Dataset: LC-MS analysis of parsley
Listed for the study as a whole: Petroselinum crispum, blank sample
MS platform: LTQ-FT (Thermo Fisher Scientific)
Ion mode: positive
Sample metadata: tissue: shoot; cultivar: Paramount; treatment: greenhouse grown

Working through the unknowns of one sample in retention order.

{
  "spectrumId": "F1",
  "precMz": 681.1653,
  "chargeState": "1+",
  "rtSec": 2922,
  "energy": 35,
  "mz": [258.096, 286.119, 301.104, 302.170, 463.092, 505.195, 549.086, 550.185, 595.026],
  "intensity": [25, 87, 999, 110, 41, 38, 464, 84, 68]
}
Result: Ion formula probably C30H33O18+. A better scan would help confirm this.

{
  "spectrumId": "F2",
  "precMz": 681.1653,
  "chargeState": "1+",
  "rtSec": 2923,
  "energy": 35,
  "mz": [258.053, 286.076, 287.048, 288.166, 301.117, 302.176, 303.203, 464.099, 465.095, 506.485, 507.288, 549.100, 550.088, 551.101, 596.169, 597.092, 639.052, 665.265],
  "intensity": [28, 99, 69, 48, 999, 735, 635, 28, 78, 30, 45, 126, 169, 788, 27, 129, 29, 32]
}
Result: Ion formula probably C30H33O18+. A better scan would help confirm this. Much of the strong signal is not assigned to this ion.

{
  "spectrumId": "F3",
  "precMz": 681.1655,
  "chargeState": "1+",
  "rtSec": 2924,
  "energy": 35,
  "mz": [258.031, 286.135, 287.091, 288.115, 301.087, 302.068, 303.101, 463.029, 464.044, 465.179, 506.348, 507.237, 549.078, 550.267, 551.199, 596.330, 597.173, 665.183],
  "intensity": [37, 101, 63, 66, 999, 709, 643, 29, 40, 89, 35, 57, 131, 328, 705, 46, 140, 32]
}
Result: Ion formula probably C30H33O18+. A better scan would help confirm this. Much of the strong signal is not assigned to this ion.

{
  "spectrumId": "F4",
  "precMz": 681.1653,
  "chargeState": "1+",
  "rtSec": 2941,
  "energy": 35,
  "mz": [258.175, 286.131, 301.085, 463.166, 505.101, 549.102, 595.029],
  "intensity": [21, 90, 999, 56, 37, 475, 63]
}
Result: Formula candidates: C24H34N4O17P+ (score 0.13, explains 83%).

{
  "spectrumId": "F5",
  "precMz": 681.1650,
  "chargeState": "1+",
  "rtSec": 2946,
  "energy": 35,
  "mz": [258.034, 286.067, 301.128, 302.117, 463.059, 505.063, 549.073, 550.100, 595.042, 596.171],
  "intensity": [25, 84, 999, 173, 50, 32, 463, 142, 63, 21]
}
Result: Likely formula C30H32O18 ([M+H]+, ion C30H33O18+). A better scan would help confirm this. Confidence 0.70.
Peak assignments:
- 301.128 C14H21O7+
- 463.059 C13H19O18+
- 549.073 C20H21O18+
Structure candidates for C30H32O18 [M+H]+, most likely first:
- Chrysoeriol 7-O-(6''-malonyl-apiosyl-glucoside), COc1cc(-c2cc(=O)c3c(O)cc(OC4OC(COC(=O)CC(=O)O)C(O)C(O)C4OC4OCC(O)(CO)C4O)cc3o2)ccc1O, p=0.10
- other, p=0.90

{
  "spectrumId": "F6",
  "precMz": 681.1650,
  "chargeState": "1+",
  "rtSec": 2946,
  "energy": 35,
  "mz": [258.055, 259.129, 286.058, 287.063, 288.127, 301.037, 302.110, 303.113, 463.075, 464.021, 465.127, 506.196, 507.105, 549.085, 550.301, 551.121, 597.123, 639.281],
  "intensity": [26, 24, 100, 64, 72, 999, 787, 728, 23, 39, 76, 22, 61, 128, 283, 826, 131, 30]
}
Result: Ion formula probably C30H33O18+. A better scan would help confirm this.

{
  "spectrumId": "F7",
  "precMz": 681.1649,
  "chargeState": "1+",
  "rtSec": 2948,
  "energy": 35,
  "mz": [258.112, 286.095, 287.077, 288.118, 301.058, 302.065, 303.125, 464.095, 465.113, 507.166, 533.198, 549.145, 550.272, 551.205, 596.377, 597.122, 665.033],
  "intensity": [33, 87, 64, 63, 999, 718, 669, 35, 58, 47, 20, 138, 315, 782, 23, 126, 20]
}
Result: Ion formula probably C30H33O18+. A better scan would help confirm this.

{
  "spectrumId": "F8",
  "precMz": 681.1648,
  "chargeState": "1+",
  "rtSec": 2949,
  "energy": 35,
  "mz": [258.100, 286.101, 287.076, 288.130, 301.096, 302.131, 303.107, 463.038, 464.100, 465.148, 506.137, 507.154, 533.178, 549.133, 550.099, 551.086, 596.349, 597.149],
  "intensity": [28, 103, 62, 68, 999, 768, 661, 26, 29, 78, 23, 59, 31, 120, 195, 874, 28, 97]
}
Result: Likely formula C30H32O18 ([M+H]+, ion C30H33O18+). A better scan would help confirm this. Confidence 0.70.
Peak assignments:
- 287.076 C12H15O8+
- 302.131 C21H18O2+•
- 303.107 C13H19O8+
- 551.086 C20H23O18+
Structure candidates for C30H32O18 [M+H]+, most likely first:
- Chrysoeriol 7-O-(6''-malonyl-apiosyl-glucoside), COc1cc(-c2cc(=O)c3c(O)cc(OC4OC(COC(=O)CC(=O)O)C(O)C(O)C4OC4OCC(O)(CO)C4O)cc3o2)ccc1O, p=0.10
- other, p=0.90

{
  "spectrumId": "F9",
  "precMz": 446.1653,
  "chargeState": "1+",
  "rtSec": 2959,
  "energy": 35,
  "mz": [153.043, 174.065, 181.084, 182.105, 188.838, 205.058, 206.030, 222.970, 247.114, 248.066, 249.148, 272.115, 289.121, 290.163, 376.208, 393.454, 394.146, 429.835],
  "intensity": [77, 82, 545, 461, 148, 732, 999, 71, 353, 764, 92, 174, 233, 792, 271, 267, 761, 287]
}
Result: Formula candidates: C16H30N3NaO8P+ (score 0.10, explains 72%).

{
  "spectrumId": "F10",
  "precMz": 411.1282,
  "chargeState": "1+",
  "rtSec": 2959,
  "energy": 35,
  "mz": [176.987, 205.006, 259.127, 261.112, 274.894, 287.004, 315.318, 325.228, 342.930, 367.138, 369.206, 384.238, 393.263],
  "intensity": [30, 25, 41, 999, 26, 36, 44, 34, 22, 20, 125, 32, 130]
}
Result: Formula candidates: C19H23O10+ (score 0.49, explains 35%).

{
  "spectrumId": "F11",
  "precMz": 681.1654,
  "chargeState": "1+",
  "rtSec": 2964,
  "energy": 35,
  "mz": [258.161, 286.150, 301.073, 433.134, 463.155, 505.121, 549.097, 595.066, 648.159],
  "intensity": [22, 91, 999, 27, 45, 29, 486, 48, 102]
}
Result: Ion formula probably C30H33O18+. A better scan would help confirm this.

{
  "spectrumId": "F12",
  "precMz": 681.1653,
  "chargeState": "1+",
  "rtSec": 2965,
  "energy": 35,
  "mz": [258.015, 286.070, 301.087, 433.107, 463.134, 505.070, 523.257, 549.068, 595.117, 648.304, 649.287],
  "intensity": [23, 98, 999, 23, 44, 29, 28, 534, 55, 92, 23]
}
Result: Ion formula probably C30H33O18+. A better scan would help confirm this.

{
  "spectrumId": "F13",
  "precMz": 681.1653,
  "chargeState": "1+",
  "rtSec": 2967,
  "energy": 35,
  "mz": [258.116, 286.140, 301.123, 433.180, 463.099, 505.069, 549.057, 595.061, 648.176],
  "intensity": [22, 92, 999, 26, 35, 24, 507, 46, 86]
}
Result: Likely formula C30H32O18 ([M+H]+, ion C30H33O18+). A better scan would help confirm this. Confidence 0.70.
Peak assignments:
- 301.123 C21H17O2+
Structure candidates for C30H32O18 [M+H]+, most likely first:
- Chrysoeriol 7-O-(6''-malonyl-apiosyl-glucoside), COc1cc(-c2cc(=O)c3c(O)cc(OC4OC(COC(=O)CC(=O)O)C(O)C(O)C4OC4OCC(O)(CO)C4O)cc3o2)ccc1O, p=0.10
- other, p=0.90

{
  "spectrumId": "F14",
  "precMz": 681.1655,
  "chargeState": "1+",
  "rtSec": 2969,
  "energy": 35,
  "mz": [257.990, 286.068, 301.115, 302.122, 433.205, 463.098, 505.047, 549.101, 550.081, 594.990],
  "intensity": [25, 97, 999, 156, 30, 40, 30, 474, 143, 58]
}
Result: Ion formula probably C30H33O18+. A better scan would help confirm this.

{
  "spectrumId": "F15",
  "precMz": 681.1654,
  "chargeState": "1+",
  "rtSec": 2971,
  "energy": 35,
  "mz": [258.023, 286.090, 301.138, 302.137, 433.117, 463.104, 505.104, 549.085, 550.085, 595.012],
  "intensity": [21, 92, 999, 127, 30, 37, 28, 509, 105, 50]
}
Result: Ion formula probably C30H33O18+. A better scan would help confirm this. Much of the strong signal is not assigned to this ion.

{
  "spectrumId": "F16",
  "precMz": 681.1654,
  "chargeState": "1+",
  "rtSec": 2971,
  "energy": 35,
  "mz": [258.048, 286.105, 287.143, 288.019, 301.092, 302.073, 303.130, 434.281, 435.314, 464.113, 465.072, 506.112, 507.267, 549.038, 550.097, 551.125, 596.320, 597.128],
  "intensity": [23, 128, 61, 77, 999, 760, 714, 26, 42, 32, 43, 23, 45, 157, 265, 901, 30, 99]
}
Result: Ion formula probably C30H33O18+. Confidence 0.54.
Peak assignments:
- 286.105 C13H18O7+•
- 287.143 C21H19O+
- 301.092 C13H17O8+
- 465.072 C13H21O18+
- 550.097 C24H22O15+•
- 551.125 C21H27O17+

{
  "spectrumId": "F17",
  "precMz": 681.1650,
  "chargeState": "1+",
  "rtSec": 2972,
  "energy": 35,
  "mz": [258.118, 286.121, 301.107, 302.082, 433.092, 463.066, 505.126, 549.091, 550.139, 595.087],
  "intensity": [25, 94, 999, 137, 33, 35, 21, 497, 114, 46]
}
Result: Ion formula probably C30H33O18+. A better scan would help confirm this. Confidence 0.81.
Peak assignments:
- 301.107 C17H17O5+

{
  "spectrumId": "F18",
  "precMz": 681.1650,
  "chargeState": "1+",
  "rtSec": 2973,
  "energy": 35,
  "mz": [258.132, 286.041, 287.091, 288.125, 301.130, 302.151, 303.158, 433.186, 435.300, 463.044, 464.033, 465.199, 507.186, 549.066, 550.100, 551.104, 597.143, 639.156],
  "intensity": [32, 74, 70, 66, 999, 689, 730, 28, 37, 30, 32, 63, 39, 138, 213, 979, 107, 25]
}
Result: Ion formula probably C30H33O18+. A better scan would help confirm this. Confidence 0.81.
Peak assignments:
- 287.091 C16H15O5+
- 302.151 C18H22O4+•
- 303.158 C18H23O4+
- 549.066 C27H17O13+
- 551.104 C24H23O15+
- 597.143 C26H29O16+ loss of C4H4O2

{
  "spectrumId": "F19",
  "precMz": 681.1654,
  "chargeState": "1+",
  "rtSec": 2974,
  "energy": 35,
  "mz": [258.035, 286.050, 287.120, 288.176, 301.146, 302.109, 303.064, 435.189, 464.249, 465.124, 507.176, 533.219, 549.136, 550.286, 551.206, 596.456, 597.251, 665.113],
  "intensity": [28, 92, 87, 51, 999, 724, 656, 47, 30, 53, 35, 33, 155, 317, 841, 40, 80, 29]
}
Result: Ion formula probably C30H33O18+. A better scan would help confirm this.

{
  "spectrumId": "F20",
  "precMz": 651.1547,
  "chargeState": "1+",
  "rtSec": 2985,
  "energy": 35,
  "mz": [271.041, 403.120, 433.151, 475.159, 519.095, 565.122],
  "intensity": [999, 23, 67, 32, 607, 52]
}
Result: Formula candidates: C21H37N2O17P2+ (score 0.12, explains 96%).

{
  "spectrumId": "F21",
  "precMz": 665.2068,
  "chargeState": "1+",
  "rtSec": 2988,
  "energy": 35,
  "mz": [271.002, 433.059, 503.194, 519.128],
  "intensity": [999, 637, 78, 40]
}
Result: Formula candidates: C25H38N4O15P+ (score 0.13, explains 92%).

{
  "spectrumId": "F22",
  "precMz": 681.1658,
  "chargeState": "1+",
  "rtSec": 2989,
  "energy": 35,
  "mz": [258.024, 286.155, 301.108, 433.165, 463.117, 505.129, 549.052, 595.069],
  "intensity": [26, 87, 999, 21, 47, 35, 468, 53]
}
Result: Ion formula probably C30H33O18+. A better scan would help confirm this. Confidence 0.78.
Peak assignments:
- 301.108 C17H17O5+
- 549.052 C23H17O16+

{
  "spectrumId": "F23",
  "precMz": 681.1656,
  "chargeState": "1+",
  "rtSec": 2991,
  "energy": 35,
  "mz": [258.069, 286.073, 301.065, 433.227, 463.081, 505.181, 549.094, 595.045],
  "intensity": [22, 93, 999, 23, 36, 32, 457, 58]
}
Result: Ion formula probably C30H33O18+. Confidence 0.65.
Structure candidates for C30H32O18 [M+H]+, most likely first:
- Chrysoeriol 7-O-(6''-malonyl-apiosyl-glucoside), COc1cc(-c2cc(=O)c3c(O)cc(OC4OC(COC(=O)CC(=O)O)C(O)C(O)C4OC4OCC(O)(CO)C4O)cc3o2)ccc1O, p=0.22
- other, p=0.78

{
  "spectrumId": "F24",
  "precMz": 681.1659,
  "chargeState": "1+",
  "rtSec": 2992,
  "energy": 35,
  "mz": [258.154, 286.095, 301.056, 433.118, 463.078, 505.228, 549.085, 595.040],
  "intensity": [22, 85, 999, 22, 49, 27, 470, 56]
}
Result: Ion formula probably C30H33O18+. A better scan would help confirm this. Confidence 0.78.
Peak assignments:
- 301.056 C12H13O9+

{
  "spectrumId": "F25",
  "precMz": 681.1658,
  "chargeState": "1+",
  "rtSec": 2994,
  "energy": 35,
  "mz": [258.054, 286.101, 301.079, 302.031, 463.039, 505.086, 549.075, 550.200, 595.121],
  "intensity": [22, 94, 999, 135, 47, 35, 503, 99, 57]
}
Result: Ion formula probably C30H33O18+. A better scan would help confirm this.
